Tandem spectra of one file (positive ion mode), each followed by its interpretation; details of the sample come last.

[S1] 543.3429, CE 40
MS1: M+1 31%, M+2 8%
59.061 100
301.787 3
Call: Composition C31H47N2O6+; not identified further. This ion alone may not settle the call. (p = 0.91). RT = 2.0 min

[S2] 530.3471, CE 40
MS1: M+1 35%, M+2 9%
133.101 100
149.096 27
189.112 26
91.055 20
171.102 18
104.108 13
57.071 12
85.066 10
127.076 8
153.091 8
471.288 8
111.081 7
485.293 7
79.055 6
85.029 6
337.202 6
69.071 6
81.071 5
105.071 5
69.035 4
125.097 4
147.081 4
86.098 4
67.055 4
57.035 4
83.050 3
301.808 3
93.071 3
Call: Assigned ions: 171.102 C9H15O3+, 149.096 C10H13O+, 133.101 C10H13+, 91.055 C7H7+, 85.066 C5H9O+, 57.071 C4H9+. Ion C31H48NO6+, likely [M+NH4]+ of C31H44O6; structure open. Class: Benzene and substituted derivatives. (p = 0.89). RT = 2.0 min

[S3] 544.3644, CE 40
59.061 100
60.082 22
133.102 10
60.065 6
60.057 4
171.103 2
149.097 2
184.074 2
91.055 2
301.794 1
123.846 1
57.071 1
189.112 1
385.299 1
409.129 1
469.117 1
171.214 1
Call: Fragments with one fitting formula: 133.102 C10H13+, 60.082 C3H10N+. The spectrum may be mixed. RT = 2.0 min

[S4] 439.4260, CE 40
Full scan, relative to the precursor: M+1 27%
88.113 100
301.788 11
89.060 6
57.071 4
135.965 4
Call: Candidate ion formulas, none certain: C27H55N2O2+, score 0.60. If right, neutral C27H54N2O2, [M+H]+. Fragments with one fitting formula: 89.060 C4H9O2+, 88.113 C5H14N+. RT = 2.1 min

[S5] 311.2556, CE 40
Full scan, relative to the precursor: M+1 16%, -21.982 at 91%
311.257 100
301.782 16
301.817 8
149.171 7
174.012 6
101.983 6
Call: Composition C17H36NaO3+; not identified further. This ion alone may not settle the call. RT = 2.1 min

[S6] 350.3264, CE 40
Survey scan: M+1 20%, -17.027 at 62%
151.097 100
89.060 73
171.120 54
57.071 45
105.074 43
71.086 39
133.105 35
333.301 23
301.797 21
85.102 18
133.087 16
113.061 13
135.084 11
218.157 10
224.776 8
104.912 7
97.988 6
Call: Tentatively 2-[2-(2-tridecoxyethoxy)ethoxy]ethanol, CCCCCCCCCCCCCOCCOCCOCCO or a related isomer (C19H40O4, [M+NH4]+). Class: Organooxygen compounds. (p = 0.54). RT = 2.2 min.
Possible structures for C19H40O4 [M+NH4]+ (probability): 2-[2-(2-tridecoxyethoxy)ethoxy]ethanol, CCCCCCCCCCCCCOCCOCCOCCO: 0.54 | not listed: 0.46

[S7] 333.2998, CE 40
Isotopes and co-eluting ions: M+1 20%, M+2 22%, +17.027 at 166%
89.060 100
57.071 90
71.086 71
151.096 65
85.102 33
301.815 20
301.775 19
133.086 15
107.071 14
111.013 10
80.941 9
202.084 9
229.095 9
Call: Assigned ions: 151.096 C6H15O4+, 71.086 C5H11+, 57.071 C4H9+. Tentatively 2-[2-(2-tridecoxyethoxy)ethoxy]ethanol, CCCCCCCCCCCCCOCCOCCOCCO or a related isomer (C19H40O4, [M+H]+). Class: Organooxygen compounds. (p = 0.63). RT = 2.2 min.
Possible structures for C19H40O4 [M+H]+ (probability): 2-[2-(2-tridecoxyethoxy)ethoxy]ethanol, CCCCCCCCCCCCCOCCOCCOCCO: 0.63 | 2-[2-[2-(11-methyldodecoxy)ethoxy]ethoxy]ethanol, CC(C)CCCCCCCCCCOCCOCCOCCO: 0.04 | not listed: 0.33

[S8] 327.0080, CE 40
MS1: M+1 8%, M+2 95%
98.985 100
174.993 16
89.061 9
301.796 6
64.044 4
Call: Composition C9H19Cl3O4P+; not identified further. RT = 2.2 min

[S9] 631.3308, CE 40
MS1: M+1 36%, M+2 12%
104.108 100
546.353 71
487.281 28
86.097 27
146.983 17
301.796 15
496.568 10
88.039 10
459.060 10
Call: Fragments with one fitting formula: 104.108 C5H14NO+, 86.097 C5H12N+. RT = 2.3 min

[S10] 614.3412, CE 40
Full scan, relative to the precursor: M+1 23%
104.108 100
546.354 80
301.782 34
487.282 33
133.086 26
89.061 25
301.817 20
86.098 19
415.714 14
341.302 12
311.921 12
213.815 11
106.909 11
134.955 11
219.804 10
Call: Fragments with one fitting formula: 133.086 C6H13O3+, 104.108 C5H14NO+, 89.061 C4H9O2+. RT = 2.3 min

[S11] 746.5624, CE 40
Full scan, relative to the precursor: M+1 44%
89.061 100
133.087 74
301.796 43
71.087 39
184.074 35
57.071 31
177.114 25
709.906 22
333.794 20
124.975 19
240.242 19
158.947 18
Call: Fragments with one fitting formula: 133.087 C6H13O3+, 89.061 C4H9O2+. RT = 2.3 min

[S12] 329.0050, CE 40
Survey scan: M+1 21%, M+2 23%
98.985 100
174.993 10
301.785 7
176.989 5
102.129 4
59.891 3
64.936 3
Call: Tentative composition C9H19Cl3O4P+. What was isolated is the M+2 isotope of that ion. (p = 0.78). RT = 2.3 min

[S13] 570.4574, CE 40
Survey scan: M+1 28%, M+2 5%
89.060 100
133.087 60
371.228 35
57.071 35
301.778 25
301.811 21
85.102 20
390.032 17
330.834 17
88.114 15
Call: Tentatively CCCCCCCCCCCCCOCCOCCOCCOCCOCCOCCOCCOCCO or a related isomer (C29H60O9, [M+NH4]+). Class: Organooxygen compounds. (p = 0.52). RT = 2.4 min.
Possible structures for C29H60O9 [M+NH4]+ (probability): CCCCCCCCCCCCCOCCOCCOCCOCCOCCOCCOCCOCCO: 0.31 | CC(C)CCCCCCCCCCOCCOCCOCCOCCOCCOCCOCCOCCO: 0.05 | CCCCCCCCCCCC(C)OCCOCCOCCOCCOCCOCCOCCOCCO: 0.04 | not listed: 0.60

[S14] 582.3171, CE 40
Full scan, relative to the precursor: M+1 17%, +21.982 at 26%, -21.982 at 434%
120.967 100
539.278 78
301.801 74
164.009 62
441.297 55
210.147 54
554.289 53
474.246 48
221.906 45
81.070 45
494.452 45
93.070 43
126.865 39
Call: Tentative composition C28H50NNaO8P+. RT = 2.4 min

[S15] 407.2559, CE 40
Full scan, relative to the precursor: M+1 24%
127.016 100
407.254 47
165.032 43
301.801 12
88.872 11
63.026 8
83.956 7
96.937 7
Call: Candidate ion formulas, none certain: C20H40O6P+, score 0.45. RT = 2.4 min

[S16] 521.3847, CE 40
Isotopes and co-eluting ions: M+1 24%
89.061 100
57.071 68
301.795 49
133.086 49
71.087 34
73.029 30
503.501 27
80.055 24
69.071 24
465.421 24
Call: Fragments with one fitting formula: 89.061 C4H9O2+, 73.029 C3H5O2+, 69.071 C5H9+. RT = 2.6 min

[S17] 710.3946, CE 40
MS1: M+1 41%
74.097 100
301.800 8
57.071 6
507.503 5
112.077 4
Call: Candidate ion formulas, none certain: C33H60NO15+, score 0.17. Fragments with one fitting formula: 74.097 C4H12N+. RT = 2.6 min

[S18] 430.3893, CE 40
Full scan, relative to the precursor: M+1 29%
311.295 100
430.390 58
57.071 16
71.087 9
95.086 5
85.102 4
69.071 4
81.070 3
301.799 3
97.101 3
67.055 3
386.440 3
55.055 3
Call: Peaks explained: 71.087 C5H11+, 57.071 C4H9+. Composition C25H52NO4+; not identified further. RT = 2.7 min

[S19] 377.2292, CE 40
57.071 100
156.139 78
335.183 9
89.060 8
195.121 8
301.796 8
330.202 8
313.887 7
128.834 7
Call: Fragments with one fitting formula: 156.139 C9H18NO+, 89.060 C4H9O2+. The spectrum may be mixed. RT = 2.7 min

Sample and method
Species: Homo sapiens
MS platform: Thermo Q Exactive HF hybrid Orbitrap
Material: A549 cells
Treatment: mock infection (DMEM only)
Time: 4 days
Strain: A549
Project: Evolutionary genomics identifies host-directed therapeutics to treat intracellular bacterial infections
